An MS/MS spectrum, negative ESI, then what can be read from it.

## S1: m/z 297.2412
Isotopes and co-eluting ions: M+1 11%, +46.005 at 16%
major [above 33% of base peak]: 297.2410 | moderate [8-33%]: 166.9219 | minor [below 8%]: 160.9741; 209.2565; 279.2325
Likely inorganic or metal-containing ion. This scan alone may not settle the call. Confidence 0.78. It comes off at 1401 s. Energy setting: 25.

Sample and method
Species: Mus musculus
MS platform: Thermo Q Exactive Plus Orbitrap
Material: liver
Method: negative mode, reversed phase C18
Time: 16 weeks
Genotype: LBP overexpression knock-in (LBP KI/KI)
Treatment: high-fat diet
This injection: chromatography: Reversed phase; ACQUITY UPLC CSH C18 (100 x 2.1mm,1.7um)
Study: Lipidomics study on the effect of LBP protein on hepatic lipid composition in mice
